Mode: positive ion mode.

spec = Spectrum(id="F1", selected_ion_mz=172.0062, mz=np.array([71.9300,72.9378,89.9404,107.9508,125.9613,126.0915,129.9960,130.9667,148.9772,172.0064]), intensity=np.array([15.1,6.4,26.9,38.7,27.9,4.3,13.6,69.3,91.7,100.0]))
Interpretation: Likely inorganic or metal-containing ion. Elutes at 2.0 min.

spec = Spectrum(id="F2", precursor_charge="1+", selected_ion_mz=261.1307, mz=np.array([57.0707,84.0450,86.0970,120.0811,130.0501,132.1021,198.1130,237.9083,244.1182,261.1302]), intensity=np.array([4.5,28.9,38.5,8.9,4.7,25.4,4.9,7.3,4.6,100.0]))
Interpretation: Likely inorganic or metal-containing ion. A better scan would help confirm this. Elutes at 2.0 min.

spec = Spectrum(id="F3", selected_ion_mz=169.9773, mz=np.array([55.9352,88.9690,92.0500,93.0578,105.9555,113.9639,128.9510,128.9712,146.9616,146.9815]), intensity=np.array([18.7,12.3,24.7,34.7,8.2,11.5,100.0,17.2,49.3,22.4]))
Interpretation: Likely inorganic or metal-containing ion. Elutes at 2.0 min.

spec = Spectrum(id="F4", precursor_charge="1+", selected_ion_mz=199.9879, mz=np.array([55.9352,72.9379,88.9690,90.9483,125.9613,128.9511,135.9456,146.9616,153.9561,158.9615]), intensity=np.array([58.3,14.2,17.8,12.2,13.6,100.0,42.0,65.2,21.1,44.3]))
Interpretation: Likely inorganic or metal-containing ion. Elutes at 2.0 min.

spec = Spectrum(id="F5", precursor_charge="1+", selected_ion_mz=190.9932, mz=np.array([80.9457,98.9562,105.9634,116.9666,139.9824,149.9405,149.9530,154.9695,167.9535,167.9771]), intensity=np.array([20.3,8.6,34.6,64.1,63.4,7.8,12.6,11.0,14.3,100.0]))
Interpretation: Likely inorganic or metal-containing ion. Elutes at 2.0 min.

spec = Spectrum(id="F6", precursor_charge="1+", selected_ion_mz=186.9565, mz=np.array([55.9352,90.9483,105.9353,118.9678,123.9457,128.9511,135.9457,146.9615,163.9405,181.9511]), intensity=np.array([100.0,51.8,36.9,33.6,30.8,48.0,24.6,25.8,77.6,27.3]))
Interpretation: Likely inorganic or metal-containing ion. Elutes at 2.0 min.

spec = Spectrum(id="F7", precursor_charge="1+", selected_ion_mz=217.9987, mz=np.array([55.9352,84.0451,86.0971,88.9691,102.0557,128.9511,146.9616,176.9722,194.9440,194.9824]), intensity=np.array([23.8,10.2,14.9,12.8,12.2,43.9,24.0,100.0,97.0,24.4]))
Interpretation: Likely inorganic or metal-containing ion. Elutes at 2.1 min.

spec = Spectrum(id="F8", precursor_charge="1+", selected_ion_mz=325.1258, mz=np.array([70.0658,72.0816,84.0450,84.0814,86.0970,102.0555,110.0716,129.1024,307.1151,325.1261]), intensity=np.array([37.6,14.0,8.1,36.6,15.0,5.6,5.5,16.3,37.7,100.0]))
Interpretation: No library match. Candidate ion formulas, none certain: C12H17N6O5+, score 0.16. Small ions: 110.0716 C5H8N3+, 102.0555 C4H8NO2+, 86.0970 C5H12N+, 84.0814 C5H10N+, 84.0450 C4H6NO+, 72.0816 C4H10N+, 70.0658 C4H8N+. Elutes at 2.1 min.

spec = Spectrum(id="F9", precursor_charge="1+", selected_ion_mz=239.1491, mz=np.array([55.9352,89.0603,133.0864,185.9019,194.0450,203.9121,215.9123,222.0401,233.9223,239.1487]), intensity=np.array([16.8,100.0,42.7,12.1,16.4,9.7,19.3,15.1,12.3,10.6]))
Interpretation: [M+H]+ of C10H22O6, probably pentaethylene glycol, OCCOCCOCCOCCOCCO. Likely class: Organooxygen compounds. Elutes at 2.1 min.
Structure candidates for C10H22O6 [M+H]+, most likely first: pentaethylene glycol, OCCOCCOCCOCCOCCO, p=0.77 | something else, p=0.23
Fragment ions: 239.1487 C10H23O6+ precursor | 133.0864 C6H13O3+ from *CCOCCOCCO | 89.0603 C4H9O2+ from *CCOCCO

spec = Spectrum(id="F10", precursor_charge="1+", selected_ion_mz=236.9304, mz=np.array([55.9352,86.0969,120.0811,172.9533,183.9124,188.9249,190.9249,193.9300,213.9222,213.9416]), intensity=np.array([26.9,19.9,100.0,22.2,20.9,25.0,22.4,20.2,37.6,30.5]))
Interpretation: Likely inorganic or metal-containing ion. A better scan would help confirm this. Elutes at 2.1 min.

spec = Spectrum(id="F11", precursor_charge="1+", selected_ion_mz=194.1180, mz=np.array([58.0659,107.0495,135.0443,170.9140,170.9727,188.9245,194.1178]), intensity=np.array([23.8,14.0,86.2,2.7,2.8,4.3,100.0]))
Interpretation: Likely formula C11H16NO2 ([M]+, ion C11H16NO2+). Elutes at 2.1 min.
Structure candidates for C11H16NO2 [M]+, most likely first: (4-carboxyphenyl)methyl-trimethylazanium, C[N+](C)(C)Cc1ccc(C(=O)O)cc1, p=0.57 | (3-carboxyphenyl)methyl-trimethylazanium, C[N+](C)(C)Cc1cccc(C(=O)O)c1, p=0.06 | something else, p=0.37
Fragment ions: 194.1178 C11H16NO2+ precursor | 135.0443 C8H7O2+ (C3H9N lost) | 107.0495 C7H7O+ (C4H9NO lost) | 58.0659 C3H8N+

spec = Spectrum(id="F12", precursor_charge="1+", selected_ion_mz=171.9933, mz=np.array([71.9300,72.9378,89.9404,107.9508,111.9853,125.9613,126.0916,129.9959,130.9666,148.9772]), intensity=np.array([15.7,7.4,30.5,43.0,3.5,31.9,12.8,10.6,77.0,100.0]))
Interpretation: Likely inorganic or metal-containing ion. Elutes at 2.1 min.

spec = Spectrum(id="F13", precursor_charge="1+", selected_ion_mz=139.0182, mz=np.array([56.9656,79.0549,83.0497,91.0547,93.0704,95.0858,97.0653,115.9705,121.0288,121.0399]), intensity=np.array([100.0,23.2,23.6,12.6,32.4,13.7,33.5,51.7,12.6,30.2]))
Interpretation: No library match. No formula scored well. Elutes at 2.1 min.

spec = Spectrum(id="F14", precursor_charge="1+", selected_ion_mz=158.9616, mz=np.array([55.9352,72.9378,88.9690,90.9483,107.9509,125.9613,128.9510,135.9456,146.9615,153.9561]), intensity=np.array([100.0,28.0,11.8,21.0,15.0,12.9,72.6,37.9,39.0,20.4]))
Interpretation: Likely inorganic or metal-containing ion. Elutes at 2.1 min.

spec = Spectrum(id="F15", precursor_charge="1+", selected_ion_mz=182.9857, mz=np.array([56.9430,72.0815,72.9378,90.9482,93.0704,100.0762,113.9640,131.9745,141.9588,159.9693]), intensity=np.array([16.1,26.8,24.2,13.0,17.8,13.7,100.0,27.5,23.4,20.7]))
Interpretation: Likely inorganic or metal-containing ion. Elutes at 2.2 min.

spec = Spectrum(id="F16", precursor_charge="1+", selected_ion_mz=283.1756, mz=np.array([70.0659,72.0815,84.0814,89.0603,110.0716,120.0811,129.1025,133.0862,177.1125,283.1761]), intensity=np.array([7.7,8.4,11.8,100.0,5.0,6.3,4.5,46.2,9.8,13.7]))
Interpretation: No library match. Candidate ion formulas, none certain: C13H23N4O3+, score 0.51. Top candidate: [M+H]+ of C13H22N4O3. If C13H23N4O3+: fragments: 129.1025 C6H13N2O+, 120.0811 C8H10N+, 110.0716 C5H8N3+, 84.0814 C5H10N+, 72.0815 C4H10N+, 70.0659 C4H8N+. Elutes at 2.2 min.

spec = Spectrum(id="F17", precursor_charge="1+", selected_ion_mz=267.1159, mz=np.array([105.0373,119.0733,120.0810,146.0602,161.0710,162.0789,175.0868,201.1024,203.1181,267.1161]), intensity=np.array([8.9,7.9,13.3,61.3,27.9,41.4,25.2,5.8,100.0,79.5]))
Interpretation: Likely formula C13H18N2O2S ([M+H]+, ion C13H19N2O2S+). Likely class: Benzene and substituted derivatives. A better scan would help confirm this. Elutes at 2.2 min.
Fragment ions: 267.1161 C13H19N2O2S+ precursor | 203.1181 C12H15N2O+ (CH4OS lost) | 201.1024 C12H13N2O+ (CH6OS lost) | 175.0868 C10H11N2O+ (C3H8OS lost) | 162.0789 C9H10N2O+• | 161.0710 C9H9N2O+ | 146.0602 C9H8NO+ | 120.0810 C8H10N+ | 105.0373 C4H9OS+

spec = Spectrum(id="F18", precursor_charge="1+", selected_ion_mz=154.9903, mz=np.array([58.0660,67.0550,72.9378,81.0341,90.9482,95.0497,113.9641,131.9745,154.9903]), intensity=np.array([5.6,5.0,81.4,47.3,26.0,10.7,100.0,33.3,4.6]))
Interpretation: Likely inorganic or metal-containing ion. Elutes at 2.2 min.

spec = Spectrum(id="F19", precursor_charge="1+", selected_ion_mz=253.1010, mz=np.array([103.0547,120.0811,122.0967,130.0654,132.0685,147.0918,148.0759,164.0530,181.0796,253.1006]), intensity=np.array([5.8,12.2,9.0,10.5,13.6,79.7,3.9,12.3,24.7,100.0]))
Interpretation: Likely formula C12H16N2O2S ([M+H]+, ion C12H17N2O2S+). Likely class: Benzene and substituted derivatives. Elutes at 2.2 min.
Structure candidates for C12H16N2O2S [M+H]+, most likely first: Cc1cccc(C)c1N=C(N)SCCC(=O)O (in silico), p=0.17 | something else, p=0.83
Fragment ions: 253.1006 C12H17N2O2S+ precursor | 181.0796 C9H13N2S+ (C3H4O2 lost) | 164.0530 C9H10NS+ (C3H7NO2 lost) | 148.0759 C9H10NO+ | 147.0918 C9H11N2+ | 132.0685 C8H8N2+• | 130.0654 C9H8N+ | 122.0967 C8H12N+ | 120.0811 C8H10N+ | 103.0547 C8H7+

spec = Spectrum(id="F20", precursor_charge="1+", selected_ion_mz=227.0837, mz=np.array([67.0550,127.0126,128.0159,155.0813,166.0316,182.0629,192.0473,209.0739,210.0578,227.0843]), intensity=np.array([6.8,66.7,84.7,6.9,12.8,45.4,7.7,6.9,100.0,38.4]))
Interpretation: Reads as iron adduct ion (FeC9H19N2O+). Elutes at 2.2 min.

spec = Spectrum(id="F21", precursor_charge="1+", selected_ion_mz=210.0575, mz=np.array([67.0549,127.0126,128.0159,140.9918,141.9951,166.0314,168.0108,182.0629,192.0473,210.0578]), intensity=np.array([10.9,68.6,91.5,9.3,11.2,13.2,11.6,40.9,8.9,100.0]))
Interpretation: Reads as iron adduct ion (FeC9H16NO+). Elutes at 2.2 min.

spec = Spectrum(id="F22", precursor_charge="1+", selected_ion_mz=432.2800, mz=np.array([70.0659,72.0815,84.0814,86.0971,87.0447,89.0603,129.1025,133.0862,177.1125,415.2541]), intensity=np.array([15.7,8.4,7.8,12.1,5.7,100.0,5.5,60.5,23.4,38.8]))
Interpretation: [M+NH4]+ of C18H38O10, probably Nonaethylene glycol, OCCOCCOCCOCCOCCOCCOCCOCCOCCO. Likely class: Organooxygen compounds. Elutes at 2.2 min.
Structure candidates for C18H38O10 [M+NH4]+, most likely first: Nonaethylene glycol, OCCOCCOCCOCCOCCOCCOCCOCCOCCO, p=0.86 | something else, p=0.14
Fragment ions: 415.2541 C18H39O10+ (NH3 lost) | 177.1125 C8H17O4+ from *CCOCCOCCOCCO | 133.0862 C6H13O3+ from *CCOCCOCCO | 89.0603 C4H9O2+ from *CCOCCO | 87.0447 C4H7O2+

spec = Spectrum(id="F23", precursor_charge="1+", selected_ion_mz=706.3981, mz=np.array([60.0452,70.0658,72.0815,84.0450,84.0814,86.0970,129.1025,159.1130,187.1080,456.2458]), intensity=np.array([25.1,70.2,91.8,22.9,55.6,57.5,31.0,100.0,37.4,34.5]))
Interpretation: Best ion formula, uncertain: C30H56N7O12+. A better scan would help confirm this. Elutes at 2.3 min.
Structure candidates for C30H55N7O12 [M+H]+, most likely first: CC(C)CC(NC(=O)C(NC(=O)C(CO)NC(=O)C(NC(=O)C(NC(=O)C(N)CO)C(C)C)C(C)O)C(C)C)C(=O)NC(C(=O)O)C(C)O (in silico), p=0.11 | something else, p=0.89
Fragment ions: 187.1080 C8H15N2O3+ | 159.1130 C7H15N2O2+ | 129.1025 C6H13N2O+ | 86.0970 C5H12N+ | 84.0814 C5H10N+ | 84.0450 C4H6NO+ | 72.0815 C4H10N+ | 70.0658 C4H8N+ | 60.0452 C2H6NO+

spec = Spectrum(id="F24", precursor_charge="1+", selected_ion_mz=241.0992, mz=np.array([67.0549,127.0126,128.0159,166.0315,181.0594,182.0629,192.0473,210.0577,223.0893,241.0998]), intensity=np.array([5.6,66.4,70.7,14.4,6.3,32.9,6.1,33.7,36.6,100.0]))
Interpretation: Reads as iron adduct ion (FeC10H21N2O+). Elutes at 2.3 min.

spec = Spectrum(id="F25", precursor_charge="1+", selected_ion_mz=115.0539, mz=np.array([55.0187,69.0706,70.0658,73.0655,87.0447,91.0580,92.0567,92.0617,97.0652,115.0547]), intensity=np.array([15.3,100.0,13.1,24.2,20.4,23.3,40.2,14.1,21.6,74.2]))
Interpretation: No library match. No formula scored well. Elutes at 2.3 min.

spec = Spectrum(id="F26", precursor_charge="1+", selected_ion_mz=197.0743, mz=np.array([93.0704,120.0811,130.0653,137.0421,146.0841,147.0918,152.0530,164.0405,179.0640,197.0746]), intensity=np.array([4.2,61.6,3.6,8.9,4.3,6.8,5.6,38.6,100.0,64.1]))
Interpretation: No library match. Candidate ion formulas, none certain: C9H13N2OS+, score 0.82. Top candidate: [M+H]+ of C9H12N2OS. If C9H13N2OS+: fragment formulas: 179.0640 C9H11N2S+, 152.0530 C8H10NS+, 147.0918 C9H11N2+, 137.0421 C8H9S+, 120.0811 C8H10N+, 93.0704 C7H9+. Neutral losses: H2O to 179.0640. Elutes at 2.3 min.

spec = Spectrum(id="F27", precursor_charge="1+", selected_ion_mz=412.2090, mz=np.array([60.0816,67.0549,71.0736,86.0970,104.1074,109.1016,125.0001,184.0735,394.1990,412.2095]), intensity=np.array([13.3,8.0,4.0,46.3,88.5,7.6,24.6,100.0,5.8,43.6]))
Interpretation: A weak lead: LPC 9:1;O, C17H34NO8P, [M+H]+. Elutes at 2.3 min.
Fragment ions: 412.2095 C17H35NO8P+ precursor | 394.1990 C17H33NO7P+ (H2O lost) | 184.0735 C5H15NO4P+ | 125.0001 C2H6O4P+ | 109.1016 C8H13+ | 104.1074 C5H14NO+ | 86.0970 C5H12N+ | 67.0549 C5H7+ | 60.0816 C3H10N+

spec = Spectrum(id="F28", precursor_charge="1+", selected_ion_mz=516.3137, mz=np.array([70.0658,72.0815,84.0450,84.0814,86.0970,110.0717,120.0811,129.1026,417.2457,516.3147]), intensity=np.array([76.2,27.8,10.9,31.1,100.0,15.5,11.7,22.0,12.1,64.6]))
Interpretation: Likely formula C22H41N7O7 ([M+H]+, ion C22H42N7O7+). A better scan would help confirm this. Elutes at 2.3 min.
Fragment ions: 516.3147 C22H42N7O7+ precursor | 417.2457 C17H33N6O6+ (C5H9NO lost) | 129.1026 C6H13N2O+ | 120.0811 C8H10N+ | 110.0717 C5H8N3+ | 86.0970 C5H12N+ | 84.0814 C5H10N+ | 84.0450 C4H6NO+ | 72.0815 C4H10N+ | 70.0658 C4H8N+

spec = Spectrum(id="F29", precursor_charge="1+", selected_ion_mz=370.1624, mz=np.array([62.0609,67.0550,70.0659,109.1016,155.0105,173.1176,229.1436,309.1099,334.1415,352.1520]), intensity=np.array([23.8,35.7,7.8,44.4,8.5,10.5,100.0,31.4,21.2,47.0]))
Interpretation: A weak lead: LPE 9:1;O, C14H28NO8P, [M+H]+. Elutes at 2.3 min.
Fragment ions: 352.1520 C14H27NO7P+ (H2O lost) | 334.1415 C14H25NO6P+ (2 H2O lost) | 309.1099 C12H22O7P+ (C2H7NO lost) | 229.1436 C12H21O4+ | 173.1176 C9H17O3+ | 155.0105 C3H8O5P+ | 109.1016 C8H13+ | 70.0659 C4H8N+ | 67.0550 C5H7+ | 62.0609 C2H8NO+

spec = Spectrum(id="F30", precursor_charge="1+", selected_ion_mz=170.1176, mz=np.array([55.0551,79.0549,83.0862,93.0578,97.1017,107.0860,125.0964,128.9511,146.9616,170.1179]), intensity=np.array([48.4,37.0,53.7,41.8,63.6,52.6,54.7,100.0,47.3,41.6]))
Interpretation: Ion formula C9H16NO2+; adduct and structure open. Elutes at 2.3 min.
Fragment ions: 170.1179 C9H16NO2+ precursor | 125.0964 C8H13O+ (CH3NO lost) | 107.0860 C8H11+ (CH5NO2 lost) | 97.1017 C7H13+ (C2H3NO2 lost) | 93.0578 C6H7N+• | 83.0862 C6H11+ (C3H5NO2 lost) | 79.0549 C6H7+ (C3H9NO2 lost) | 55.0551 C4H7+

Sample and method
Sample origin: Mus musculus
Acquired on: Q Exactive Plus
Sample metadata: health: influenza; extract: methanol-water then dichloromethane-methanol; material: lung tissue; method: C8 reverse phase, positive polarity, ddMS2, Q Exactive Plus; latitude and longitude as deposited: 35.19 N, 97.44 W; treatment: influenza A virus infection
Study: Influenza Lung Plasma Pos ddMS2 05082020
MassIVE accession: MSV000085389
